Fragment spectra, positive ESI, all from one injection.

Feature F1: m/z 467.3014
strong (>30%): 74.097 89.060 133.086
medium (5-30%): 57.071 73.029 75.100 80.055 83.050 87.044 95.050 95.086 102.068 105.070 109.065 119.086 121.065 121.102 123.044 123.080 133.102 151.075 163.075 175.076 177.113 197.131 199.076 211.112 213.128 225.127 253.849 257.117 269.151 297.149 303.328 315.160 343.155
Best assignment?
Small ions: 133.102 C10H13+, 133.086 C6H13O3+, 123.080 C8H11O+, 121.102 C9H13+, 121.065 C8H9O+, 119.086 C9H11+, 109.065 C7H9O+, 105.070 C8H9+, 95.086 C7H11+, 95.050 C6H7O+, 89.060 C4H9O2+, 87.044 C4H7O2+, 74.097 C4H12N+. Possible markers: 133.086 (polyethylene glycol unit), 89.060 (polyethylene glycol unit). No confident formula. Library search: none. RT = 4.8 min

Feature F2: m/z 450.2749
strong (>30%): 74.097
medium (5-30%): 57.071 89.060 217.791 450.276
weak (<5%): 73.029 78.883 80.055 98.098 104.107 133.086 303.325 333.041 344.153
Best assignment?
Tentative formulas, best first: C27H36N3O3+ (score 0.55, explains 53%). Top candidate: [M+H]+ of C27H35N3O3. If C27H36N3O3+: fragments: 74.097 C4H12N+, 57.071 C4H9+. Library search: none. RT = 4.8 min

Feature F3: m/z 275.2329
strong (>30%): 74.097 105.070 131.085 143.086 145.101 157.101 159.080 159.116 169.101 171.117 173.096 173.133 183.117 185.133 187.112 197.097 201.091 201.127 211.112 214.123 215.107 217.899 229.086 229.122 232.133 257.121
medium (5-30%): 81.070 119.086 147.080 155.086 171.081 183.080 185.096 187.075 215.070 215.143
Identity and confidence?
Small ions: 74.097 C4H12N+. No confident formula. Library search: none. RT = 4.8 min

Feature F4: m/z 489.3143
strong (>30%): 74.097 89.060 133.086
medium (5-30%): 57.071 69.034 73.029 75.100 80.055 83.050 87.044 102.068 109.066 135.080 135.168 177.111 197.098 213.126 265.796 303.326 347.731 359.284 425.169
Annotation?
Small ions: 133.086 C6H13O3+, 89.060 C4H9O2+, 87.044 C4H7O2+, 83.050 C5H7O+, 74.097 C4H12N+, 73.029 C3H5O2+. Possible markers: 133.086 (polyethylene glycol unit), 89.060 (polyethylene glycol unit). No confident formula. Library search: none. RT = 4.9 min

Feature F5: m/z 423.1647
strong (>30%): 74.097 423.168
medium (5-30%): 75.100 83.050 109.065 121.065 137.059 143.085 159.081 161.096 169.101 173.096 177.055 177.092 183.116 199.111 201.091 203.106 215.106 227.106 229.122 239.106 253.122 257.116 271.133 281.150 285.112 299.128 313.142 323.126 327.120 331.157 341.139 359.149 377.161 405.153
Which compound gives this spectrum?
Best ion formula, uncertain: C21H27O9+. Confidence 0.83. RT = 4.9 min.
Assigned peaks: 83.050: C5H7O+; 109.065: C7H9O+; 121.065: C8H9O+; 137.059: C8H9O2+; 143.085: C11H11+; 159.081: C11H11O+; 161.096: C11H13O+; 169.101: C13H13+; 173.096: C12H13O+; 177.055: C10H9O3+; 177.092: C11H13O2+; 201.091: C13H13O2+; 215.106: C14H15O2+; 229.122: C15H17O2+; 253.122: C17H17O2+; 271.133: C17H19O3+; 299.128: C18H19O4+; 341.139: C20H21O5+ (loss of CH6O4); 359.149: C20H23O6+ (loss of CH2O2 + H2O); 377.161: C20H25O7+ (loss of CH2O2); 423.168: precursor

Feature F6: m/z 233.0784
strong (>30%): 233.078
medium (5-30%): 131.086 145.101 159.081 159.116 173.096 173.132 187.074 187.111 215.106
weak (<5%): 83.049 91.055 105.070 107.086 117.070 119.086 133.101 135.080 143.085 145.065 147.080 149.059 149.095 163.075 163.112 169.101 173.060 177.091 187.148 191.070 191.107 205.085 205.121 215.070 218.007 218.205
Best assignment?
Likely formula C11H14O4 ([M+Na]+, ion C11H14NaO4+). Confidence 0.80. RT = 4.9 min.
Assigned peaks: 83.049: C5H7O+; 91.055: C7H7+; 105.070: C8H9+; 107.086: C8H11+; 117.070: C9H9+; 119.086: C9H11+; 131.086: C10H11+; 135.080: C9H11O+ (loss of C2H3NaO3); 145.065: C10H9O+ (loss of CH5NaO3); 147.080: C10H11O+ (loss of CH3NaO3); 149.059: C9H9O2+ (loss of C2H5NaO2); 159.081: C11H11O+ (loss of H3NaO3); 163.075: C10H11O2+ (loss of CH3NaO2); 173.060: C11H9O2+ (loss of H5NaO2); 187.074: C10H12NaO2+ (loss of CH2O2); 191.070: C11H11O3+ (loss of H3NaO); 233.078: precursor

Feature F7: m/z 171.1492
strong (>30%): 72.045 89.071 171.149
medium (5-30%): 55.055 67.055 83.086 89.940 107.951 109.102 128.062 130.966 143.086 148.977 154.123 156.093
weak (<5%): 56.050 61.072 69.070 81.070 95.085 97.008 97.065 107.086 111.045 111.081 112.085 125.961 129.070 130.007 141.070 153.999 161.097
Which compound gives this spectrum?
Likely formula C9H18N2O ([M+H]+, ion C9H19N2O+). Confidence 0.87. RT = 5.0 min.
Assigned peaks: 55.055: C4H7+; 56.050: C3H6N+; 67.055: C5H7+; 72.045: C3H6NO+ (loss of C6H13N); 83.086: C6H11+ (loss of C3H8N2O); 89.071: C3H9N2O+ (loss of C6H10); 109.102: C8H13+ (loss of CH6N2O); 154.123: C9H16NO+ (loss of NH3); 171.149: precursor
Ranked candidates for C9H18N2O [M+H]+: 3-Cyclohexyl-1,1-dimethylurea, CN(C)C(=O)NC1CCCCC1 0.49; none of these 0.51

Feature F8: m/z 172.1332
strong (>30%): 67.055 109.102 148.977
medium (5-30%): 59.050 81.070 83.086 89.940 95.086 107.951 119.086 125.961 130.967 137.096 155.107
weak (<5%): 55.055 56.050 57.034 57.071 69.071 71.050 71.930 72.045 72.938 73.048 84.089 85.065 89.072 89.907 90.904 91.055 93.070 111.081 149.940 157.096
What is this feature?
Likely formula C9H14O2 ([M+NH4]+, ion C9H18NO2+). Confidence 0.90. RT = 5.0 min.
Assigned peaks: 59.050: C3H7O+; 67.055: C5H7+; 81.070: C6H9+ (loss of C3H9NO2); 83.086: C6H11+ (loss of C3H7NO2); 85.065: C5H9O+ (loss of C4H9NO); 95.086: C7H11+ (loss of C2H7NO2); 109.102: C8H13+ (loss of CH5NO2); 119.086: C9H11+ (loss of 2 H2O + NH3); 137.096: C9H13O+ (loss of H2O + NH3); 155.107: C9H15O2+ (loss of NH3)

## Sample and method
Source given for the study: environmental samples
Acquired on: Q Exactive HF
Preparation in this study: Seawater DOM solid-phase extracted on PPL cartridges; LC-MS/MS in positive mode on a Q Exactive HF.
Run details: material: seawater dissolved organic matter; method: LC-MS/MS positive mode, Q Exactive HF; extract: PPL solid-phase extraction; setting: ocean cast 67
Study: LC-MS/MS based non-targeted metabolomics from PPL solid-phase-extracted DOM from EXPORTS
Keywords: DOM, LC-MS/MS
